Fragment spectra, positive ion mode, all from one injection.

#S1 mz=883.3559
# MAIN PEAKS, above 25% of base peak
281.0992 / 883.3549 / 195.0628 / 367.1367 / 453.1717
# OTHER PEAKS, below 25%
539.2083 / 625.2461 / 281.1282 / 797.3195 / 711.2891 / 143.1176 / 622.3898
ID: Likely formula C40H60O20 ([M+Na]+, ion C40H60NaO20+). Class: Carboxylic acids and derivatives. RT 675 s.
Possible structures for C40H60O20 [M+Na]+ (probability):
CC1CC(=O)OC(C)CC(=O)OC(C)CC(=O)OC(C)CC(=O)OC(C)CC(=O)OC(C)CC(=O)OC(C)CC(=O)OC(C)CC(=O)OC(C)CC(=O)OC(C)CC(=O)O1 (in silico) 0.17
none of these 0.83
Peaks:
m/z 195.0628 C8H12NaO4+
m/z 281.0992 C12H18NaO6+
m/z 539.2083 C24H36NaO12+
m/z 711.2891 C34H47O16+
m/z 883.3549 C40H60NaO20+ (precursor)

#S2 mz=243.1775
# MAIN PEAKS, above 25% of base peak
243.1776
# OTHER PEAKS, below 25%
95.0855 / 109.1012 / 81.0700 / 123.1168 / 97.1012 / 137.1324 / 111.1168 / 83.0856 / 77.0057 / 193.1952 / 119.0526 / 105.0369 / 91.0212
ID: Likely formula C14H26OS ([M+H]+, ion C14H27OS+). RT 675 s.
Peaks:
m/z 77.0057 C2H5OS+
m/z 81.0700 C6H9+
m/z 83.0856 C6H11+
m/z 91.0212 C3H7OS+
m/z 95.0855 C7H11+
m/z 97.1012 C7H13+
m/z 105.0369 C4H9OS+
m/z 109.1012 C8H13+
m/z 111.1168 C8H15+
m/z 119.0526 C5H11OS+
m/z 123.1168 C9H15+
m/z 137.1324 C10H17+
m/z 193.1952 C14H25+ (loss of H2OS)
m/z 243.1776 C14H27OS+ (precursor)

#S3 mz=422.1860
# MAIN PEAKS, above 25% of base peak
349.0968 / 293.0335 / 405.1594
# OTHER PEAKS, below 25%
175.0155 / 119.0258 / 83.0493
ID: Mass differences fit NH3 to 405.1594. RT 676 s.

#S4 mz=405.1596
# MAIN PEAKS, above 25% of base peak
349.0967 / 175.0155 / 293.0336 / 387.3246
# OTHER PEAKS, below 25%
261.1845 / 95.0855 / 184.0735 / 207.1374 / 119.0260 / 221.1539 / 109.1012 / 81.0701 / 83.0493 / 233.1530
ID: Mass differences fit C4H8 to 349.0967. Low-mass fragments fit 109.1012 C8H13+, 95.0855 C7H11+, 81.0701 C6H9+. RT 677 s.

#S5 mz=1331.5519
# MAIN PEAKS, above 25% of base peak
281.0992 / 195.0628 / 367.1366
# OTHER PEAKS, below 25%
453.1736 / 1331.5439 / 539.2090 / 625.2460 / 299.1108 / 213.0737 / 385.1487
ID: Likely formula C60H92O31 ([M+Na]+, ion C60H92NaO31+). RT 679 s.
Possible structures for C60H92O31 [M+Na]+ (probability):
CC(O)CC(=O)OC(C)CC(=O)OC(C)CC(=O)OC(C)CC(=O)OC(C)CC(=O)OC(C)CC(=O)OC(C)CC(=O)OC(C)CC(=O)OC(C)CC(=O)OC(C)CC(=O)OC(C)CC(=O)OC(C)CC(=O)OC(C)CC(=O)OC(C)CC(=O)OC(C)CC(=O)O (in silico) 0.19
none of these 0.81
Peaks:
m/z 195.0628 C8H12NaO4+
m/z 213.0737 C8H14NaO5+
m/z 281.0992 C12H18NaO6+
m/z 1331.5439 C60H92NaO31+ (precursor)

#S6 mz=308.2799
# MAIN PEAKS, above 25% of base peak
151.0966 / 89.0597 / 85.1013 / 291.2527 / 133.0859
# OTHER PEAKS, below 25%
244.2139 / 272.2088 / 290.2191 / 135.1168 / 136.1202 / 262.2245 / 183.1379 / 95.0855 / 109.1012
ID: Likely formula C16H34O4 ([M+NH4]+, ion C16H38NO4+). Class: Organooxygen compounds. This scan alone may not settle the call. RT 680 s.
Possible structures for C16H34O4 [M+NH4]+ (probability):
2-[2-(2-decoxyethoxy)ethoxy]ethanol, CCCCCCCCCCOCCOCCOCCO 0.14
2-[2-[2-(8-methylnonoxy)ethoxy]ethoxy]ethanol, CC(C)CCCCCCCOCCOCCOCCO 0.07
2-[2-[2-(2-methylnonoxy)ethoxy]ethoxy]ethanol, CCCCCCCC(C)COCCOCCOCCO 0.03
2-[2-[2-(3-methylnonoxy)ethoxy]ethoxy]ethanol, CCCCCCC(C)CCOCCOCCOCCO 0.03
none of these 0.73
Peaks:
m/z 85.1013 C6H13+
m/z 95.0855 C7H11+
m/z 109.1012 C8H13+
m/z 135.1168 C10H15+
m/z 151.0966 C6H15O4+
m/z 291.2527 C16H35O4+ (loss of NH3)

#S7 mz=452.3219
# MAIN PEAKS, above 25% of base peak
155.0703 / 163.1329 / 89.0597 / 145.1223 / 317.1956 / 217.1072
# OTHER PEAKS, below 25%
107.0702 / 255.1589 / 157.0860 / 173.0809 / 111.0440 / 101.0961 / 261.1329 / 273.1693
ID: Tentatively Bis[2-(2-butoxyethoxy)ethyl] hexandioate, CCCCOCCOCCOC(=O)CCCCC(=O)OCCOCCOCCCC (C22H42O8, [M+NH4]+). RT 683 s.
Possible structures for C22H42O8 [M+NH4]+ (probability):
Bis[2-(2-butoxyethoxy)ethyl] hexandioate, CCCCOCCOCCOC(=O)CCCCC(=O)OCCOCCOCCCC 0.65
bis[2-[2-(2-methylpropoxy)ethoxy]ethyl] hexanedioate, CC(C)COCCOCCOC(=O)CCCCC(=O)OCCOCCOCC(C)C 0.05
none of these 0.30
Peaks:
m/z 89.0597 C4H9O2+
m/z 101.0961 C6H13O+
m/z 107.0702 C4H11O3+
m/z 111.0440 C6H7O2+
m/z 145.1223 C8H17O2+
m/z 155.0703 C8H11O3+
m/z 157.0860 C8H13O3+
m/z 163.1329 C8H19O3+
m/z 173.0809 C8H13O4+
m/z 217.1072 C10H17O5+

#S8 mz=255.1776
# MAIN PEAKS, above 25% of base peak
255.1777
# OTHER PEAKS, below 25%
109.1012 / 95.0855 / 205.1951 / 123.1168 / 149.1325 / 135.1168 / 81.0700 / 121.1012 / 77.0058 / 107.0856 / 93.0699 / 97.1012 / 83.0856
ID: Ion formula probably C15H27OS+. RT 690 s.
Peaks:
m/z 77.0058 C2H5OS+
m/z 81.0700 C6H9+
m/z 83.0856 C6H11+
m/z 93.0699 C7H9+
m/z 95.0855 C7H11+
m/z 97.1012 C7H13+
m/z 107.0856 C8H11+
m/z 109.1012 C8H13+
m/z 121.1012 C9H13+
m/z 123.1168 C9H15+
m/z 135.1168 C10H15+
m/z 149.1325 C11H17+
m/z 205.1951 C15H25+ (loss of H2OS)
m/z 255.1777 C15H27OS+ (precursor)

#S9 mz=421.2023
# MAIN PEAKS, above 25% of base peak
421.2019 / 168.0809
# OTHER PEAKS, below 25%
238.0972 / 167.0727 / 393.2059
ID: Likely formula C27H24N4O ([M+H]+, ion C27H25N4O+). RT 691 s.
Peaks:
m/z 168.0809 C12H10N+
m/z 238.0972 C14H12N3O+
m/z 393.2059 C26H25N4+ (loss of CO)
m/z 421.2019 C27H25N4O+ (precursor)

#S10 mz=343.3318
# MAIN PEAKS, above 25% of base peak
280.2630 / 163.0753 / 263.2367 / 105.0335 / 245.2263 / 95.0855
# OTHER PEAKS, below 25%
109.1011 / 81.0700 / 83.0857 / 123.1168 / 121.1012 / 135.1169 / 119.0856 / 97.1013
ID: Ranked ion formulas (unconfirmed): C20H43N2O2+ (score 0.26, explains 84%). Low-mass fragments fit 135.1169 C10H15+, 123.1168 C9H15+, 121.1012 C9H13+, 119.0856 C9H11+, 109.1011 C8H13+, 97.1013 C7H13+, 95.0855 C7H11+, 83.0857 C6H11+, 81.0700 C6H9+. RT 691 s.

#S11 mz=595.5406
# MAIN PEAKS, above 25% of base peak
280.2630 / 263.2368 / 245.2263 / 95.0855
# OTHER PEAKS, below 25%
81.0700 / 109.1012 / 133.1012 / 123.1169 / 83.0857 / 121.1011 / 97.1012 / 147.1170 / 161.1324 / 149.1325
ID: Ion formula probably C36H71N2O4+. RT 692 s.
Peaks:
m/z 81.0700 C6H9+
m/z 83.0857 C6H11+
m/z 95.0855 C7H11+
m/z 97.1012 C7H13+
m/z 109.1012 C8H13+
m/z 121.1011 C9H13+
m/z 123.1169 C9H15+
m/z 133.1012 C10H13+
m/z 147.1170 C11H15+
m/z 149.1325 C11H17+
m/z 161.1324 C12H17+
m/z 245.2263 C18H29+
m/z 263.2368 C18H31O+
m/z 280.2630 C18H34NO+

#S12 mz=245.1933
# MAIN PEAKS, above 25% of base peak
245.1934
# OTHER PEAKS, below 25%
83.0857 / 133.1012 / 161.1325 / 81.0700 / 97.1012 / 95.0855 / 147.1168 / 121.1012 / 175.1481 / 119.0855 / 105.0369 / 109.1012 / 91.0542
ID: Likely formula C14H28OS ([M+H]+, ion C14H29OS+). This scan alone may not settle the call. RT 694 s.
Peaks:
m/z 81.0700 C6H9+
m/z 83.0857 C6H11+
m/z 95.0855 C7H11+
m/z 97.1012 C7H13+
m/z 105.0369 C4H9OS+
m/z 109.1012 C8H13+
m/z 121.1012 C9H13+
m/z 245.1934 C14H29OS+ (precursor)

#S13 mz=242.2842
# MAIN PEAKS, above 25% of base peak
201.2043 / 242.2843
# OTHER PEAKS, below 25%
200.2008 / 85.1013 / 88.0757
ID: Composition C16H36N+; not identified further. Some main peaks are unassigned, so the spectrum may be mixed. RT 694 s.

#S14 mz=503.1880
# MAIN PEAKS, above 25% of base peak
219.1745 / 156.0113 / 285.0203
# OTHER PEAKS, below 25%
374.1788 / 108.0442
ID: Ion formula probably C25H32ClN4O3S+. Class: Benzene and substituted derivatives. RT 696 s.
Possible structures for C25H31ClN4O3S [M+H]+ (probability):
CC(C)(C)c1cc(CNc2ccc(S(=O)(=O)Nc3ccc(Cl)nn3)cc2)cc(C(C)(C)C)c1O (in silico) 0.14
none of these 0.86
Peaks:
m/z 108.0442 C6H6NO+
m/z 156.0113 C6H6NO2S+
m/z 219.1745 C15H23O+
m/z 285.0203 C10H10ClN4O2S+
m/z 374.1788 C21H28NO3S+

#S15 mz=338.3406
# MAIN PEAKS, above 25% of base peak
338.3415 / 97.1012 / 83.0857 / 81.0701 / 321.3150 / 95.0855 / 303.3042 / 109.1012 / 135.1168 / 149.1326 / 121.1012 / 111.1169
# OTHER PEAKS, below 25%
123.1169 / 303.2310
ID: Likely formula C22H43NO ([M+H]+, ion C22H44NO+). Class: Fatty Acyls. RT 696 s.
Peaks:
m/z 81.0701 C6H9+
m/z 83.0857 C6H11+
m/z 95.0855 C7H11+
m/z 97.1012 C7H13+
m/z 109.1012 C8H13+
m/z 111.1169 C8H15+
m/z 121.1012 C9H13+
m/z 123.1169 C9H15+
m/z 135.1168 C10H15+
m/z 149.1326 C11H17+
m/z 303.3042 C22H39+ (loss of H2O + NH3)
m/z 321.3150 C22H41O+ (loss of NH3)
m/z 338.3415 C22H44NO+ (precursor)

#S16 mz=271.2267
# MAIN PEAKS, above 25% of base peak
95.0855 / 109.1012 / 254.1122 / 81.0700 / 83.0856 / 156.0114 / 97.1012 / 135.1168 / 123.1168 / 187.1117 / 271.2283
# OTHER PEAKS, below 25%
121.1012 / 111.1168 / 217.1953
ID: Likely formula C16H30O3 ([M+H]+, ion C16H31O3+). RT 700 s.
Peaks:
m/z 81.0700 C6H9+
m/z 83.0856 C6H11+
m/z 95.0855 C7H11+
m/z 97.1012 C7H13+
m/z 109.1012 C8H13+
m/z 111.1168 C8H15+
m/z 121.1012 C9H13+
m/z 123.1168 C9H15+
m/z 135.1168 C10H15+
m/z 217.1953 C16H25+ (loss of 3 H2O)
m/z 271.2283 C16H31O3+ (precursor)

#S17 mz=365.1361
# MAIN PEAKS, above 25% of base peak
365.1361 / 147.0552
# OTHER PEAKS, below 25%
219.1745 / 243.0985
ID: Composition C20H22NaO5+; not identified further. This ion alone may not settle the call. RT 703 s.

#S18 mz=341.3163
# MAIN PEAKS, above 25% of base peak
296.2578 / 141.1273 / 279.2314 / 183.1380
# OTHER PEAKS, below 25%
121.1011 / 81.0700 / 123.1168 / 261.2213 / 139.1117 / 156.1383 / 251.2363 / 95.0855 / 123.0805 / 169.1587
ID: Ranked ion formulas (unconfirmed): C20H41N2O2+ (score 0.30, explains 82%). Mass differences fit C2H7N to 296.2578. Low-mass fragments fit 123.1168 C9H15+, 121.1011 C9H13+, 95.0855 C7H11+, 81.0700 C6H9+. RT 704 s.

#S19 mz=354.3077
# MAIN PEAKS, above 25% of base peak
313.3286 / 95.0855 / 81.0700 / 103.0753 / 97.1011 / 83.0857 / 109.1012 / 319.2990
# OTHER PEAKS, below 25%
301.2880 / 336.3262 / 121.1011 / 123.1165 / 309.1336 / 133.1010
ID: Low-mass fragments fit 133.1010 C10H13+, 123.1165 C9H15+, 121.1011 C9H13+, 109.1012 C8H13+, 97.1011 C7H13+, 95.0855 C7H11+, 83.0857 C6H11+, 81.0700 C6H9+. RT 705 s.

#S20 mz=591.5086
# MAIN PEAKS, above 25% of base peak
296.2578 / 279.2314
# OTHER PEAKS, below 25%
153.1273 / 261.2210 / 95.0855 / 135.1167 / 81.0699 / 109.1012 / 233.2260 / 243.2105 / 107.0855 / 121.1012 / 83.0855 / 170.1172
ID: Ion formula probably C36H67N2O4+. RT 707 s.
Peaks:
m/z 81.0699 C6H9+
m/z 83.0855 C6H11+
m/z 95.0855 C7H11+
m/z 107.0855 C8H11+
m/z 109.1012 C8H13+
m/z 121.1012 C9H13+
m/z 135.1167 C10H15+
m/z 153.1273 C10H17O+
m/z 170.1172 C9H16NO2+
m/z 233.2260 C17H29+
m/z 243.2105 C18H27+
m/z 261.2210 C18H29O+
m/z 279.2314 C18H31O2+
m/z 296.2578 C18H34NO2+

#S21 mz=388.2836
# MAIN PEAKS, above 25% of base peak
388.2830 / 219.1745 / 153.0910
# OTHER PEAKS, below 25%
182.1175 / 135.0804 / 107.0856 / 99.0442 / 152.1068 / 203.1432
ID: Ion formula probably C22H39NNaO3+. This ion alone may not settle the call. RT 710 s.
Peaks:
m/z 99.0442 C5H7O2+
m/z 107.0856 C8H11+
m/z 135.0804 C9H11O+
m/z 152.1068 C9H14NO+
m/z 153.0910 C9H13O2+
m/z 182.1175 C10H16NO2+
m/z 203.1432 C14H19O+
m/z 219.1745 C15H23O+
m/z 388.2830 C22H39NNaO3+ (precursor)

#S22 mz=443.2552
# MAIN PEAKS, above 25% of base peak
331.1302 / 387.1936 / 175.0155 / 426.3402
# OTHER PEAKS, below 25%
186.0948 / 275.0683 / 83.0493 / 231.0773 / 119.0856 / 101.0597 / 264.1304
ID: Mass differences fit C4H8 to 387.1936. Low-mass fragments fit 119.0856 C9H11+. RT 715 s.

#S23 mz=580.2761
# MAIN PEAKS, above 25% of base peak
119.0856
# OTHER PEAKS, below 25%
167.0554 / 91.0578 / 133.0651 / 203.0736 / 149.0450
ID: Ranked ion formulas (unconfirmed): C24H47NNaO11S+ (score 0.25, explains 91%). Low-mass fragments fit 119.0856 C9H11+. RT 716 s.

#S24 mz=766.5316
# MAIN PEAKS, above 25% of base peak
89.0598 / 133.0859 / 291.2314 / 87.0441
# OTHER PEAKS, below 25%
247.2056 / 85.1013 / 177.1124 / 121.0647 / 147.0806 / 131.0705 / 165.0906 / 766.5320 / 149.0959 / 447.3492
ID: [M+NH4]+ of C39H72O13; a weak lead is CCCCCCCCCc1ccc(OCCOCCOCCOCCOCCOCCOCCOCCOCCOCCOCCOCCO)cc1 or something close to it. RT 717 s.
Possible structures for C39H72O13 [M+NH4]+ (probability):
CCCCCCCCCc1ccc(OCCOCCOCCOCCOCCOCCOCCOCCOCCOCCOCCOCCO)cc1 0.33
CCCCCCC(C)(C)c1ccc(OCCOCCOCCOCCOCCOCCOCCOCCOCCOCCOCCOCCO)cc1 0.04
none of these 0.63
Peaks:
m/z 85.1013 C6H13+
m/z 87.0441 C4H7O2+
m/z 89.0598 C4H9O2+
m/z 121.0647 C8H9O+
m/z 131.0705 C6H11O3+
m/z 133.0859 C6H13O3+
m/z 147.0806 C10H11O+
m/z 149.0959 C10H13O+
m/z 165.0906 C10H13O2+
m/z 177.1124 C8H17O4+
m/z 247.2056 C17H27O+
m/z 291.2314 C19H31O2+
m/z 766.5320 C39H76NO13+ (precursor)

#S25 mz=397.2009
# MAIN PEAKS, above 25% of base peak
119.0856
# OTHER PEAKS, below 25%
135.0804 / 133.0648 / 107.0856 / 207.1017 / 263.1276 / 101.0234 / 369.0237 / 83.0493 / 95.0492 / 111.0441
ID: Likely formula C24H28O5 ([M+H]+, ion C24H29O5+). RT 718 s.
Peaks:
m/z 83.0493 C5H7O+
m/z 95.0492 C6H7O+
m/z 101.0234 C4H5O3+
m/z 107.0856 C8H11+
m/z 111.0441 C6H7O2+
m/z 119.0856 C9H11+
m/z 133.0648 C9H9O+
m/z 135.0804 C9H11O+
m/z 207.1017 C12H15O3+
m/z 263.1276 C15H19O4+

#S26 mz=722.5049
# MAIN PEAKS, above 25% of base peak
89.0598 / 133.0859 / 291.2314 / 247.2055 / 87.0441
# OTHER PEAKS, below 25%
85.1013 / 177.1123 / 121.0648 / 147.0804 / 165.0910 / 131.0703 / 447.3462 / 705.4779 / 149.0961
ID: [M+NH4]+ of C37H68O12; a weak lead is CCCCCCCCCc1ccc(OCCOCCOCCOCCOCCOCCOCCOCCOCCOCCOCCO)cc1 or something close to it. RT 720 s.
Possible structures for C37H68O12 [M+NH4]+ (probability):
CCCCCCCCCc1ccc(OCCOCCOCCOCCOCCOCCOCCOCCOCCOCCOCCO)cc1 0.37
CCCCCCC(C)(C)c1ccc(OCCOCCOCCOCCOCCOCCOCCOCCOCCOCCOCCO)cc1 0.11
CCC(C)CCC(CC)c1ccc(OCCOCCOCCOCCOCCOCCOCCOCCOCCOCCOCCO)cc1 0.06
none of these 0.46
Peaks:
m/z 85.1013 C6H13+
m/z 87.0441 C4H7O2+
m/z 89.0598 C4H9O2+
m/z 121.0648 C8H9O+
m/z 131.0703 C6H11O3+
m/z 133.0859 C6H13O3+
m/z 147.0804 C10H11O+
m/z 149.0961 C10H13O+
m/z 165.0910 C10H13O2+
m/z 177.1123 C8H17O4+
m/z 247.2055 C17H27O+
m/z 291.2314 C19H31O2+
m/z 705.4779 C37H69O12+ (loss of NH3)

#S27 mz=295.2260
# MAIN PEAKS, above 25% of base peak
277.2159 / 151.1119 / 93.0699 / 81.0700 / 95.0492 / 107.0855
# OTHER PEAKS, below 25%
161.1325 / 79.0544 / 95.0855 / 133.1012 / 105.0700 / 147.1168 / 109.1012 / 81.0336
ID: Likely formula C18H30O3 ([M+H]+, ion C18H31O3+). RT 721 s.
Peaks:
m/z 79.0544 C6H7+
m/z 81.0336 C5H5O+
m/z 81.0700 C6H9+
m/z 93.0699 C7H9+
m/z 95.0492 C6H7O+
m/z 95.0855 C7H11+
m/z 105.0700 C8H9+
m/z 107.0855 C8H11+
m/z 109.1012 C8H13+
m/z 133.1012 C10H13+
m/z 147.1168 C11H15+
m/z 151.1119 C10H15O+
m/z 161.1325 C12H17+
m/z 277.2159 C18H29O2+ (loss of H2O)

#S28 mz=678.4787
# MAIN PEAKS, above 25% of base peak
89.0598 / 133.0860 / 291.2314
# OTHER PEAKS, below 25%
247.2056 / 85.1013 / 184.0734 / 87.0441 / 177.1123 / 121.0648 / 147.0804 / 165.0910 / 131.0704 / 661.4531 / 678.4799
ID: [M+NH4]+ of C35H64O11; a weak lead is CCCCCCCCCc1ccc(OCCOCCOCCOCCOCCOCCOCCOCCOCCOCCO)cc1 or something close to it. RT 722 s.
Possible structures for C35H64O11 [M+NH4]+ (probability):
CCCCCCCCCc1ccc(OCCOCCOCCOCCOCCOCCOCCOCCOCCOCCO)cc1 0.18
CCCCCCC(C)(C)c1ccc(OCCOCCOCCOCCOCCOCCOCCOCCOCCOCCO)cc1 0.14
CC(C)CC(C)CC(C)c1ccc(OCCOCCOCCOCCOCCOCCOCCOCCOCCOCCO)cc1 0.06
none of these 0.62
Peaks:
m/z 85.1013 C6H13+
m/z 87.0441 C4H7O2+
m/z 89.0598 C4H9O2+
m/z 121.0648 C8H9O+
m/z 131.0704 C6H11O3+
m/z 133.0860 C6H13O3+
m/z 147.0804 C10H11O+
m/z 165.0910 C10H13O2+
m/z 177.1123 C8H17O4+
m/z 184.0734 C9H12O4+•
m/z 247.2056 C17H27O+
m/z 291.2314 C19H31O2+
m/z 661.4531 C35H65O11+ (loss of NH3)
m/z 678.4799 C35H68NO11+ (precursor)

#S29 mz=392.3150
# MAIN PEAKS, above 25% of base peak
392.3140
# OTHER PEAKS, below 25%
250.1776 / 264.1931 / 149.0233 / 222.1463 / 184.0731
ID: Ion formula probably C22H43NNaO3+. RT 722 s.
Peaks:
m/z 222.1463 C11H21NNaO2+
m/z 250.1776 C13H25NNaO2+
m/z 264.1931 C14H27NNaO2+
m/z 392.3140 C22H43NNaO3+ (precursor)
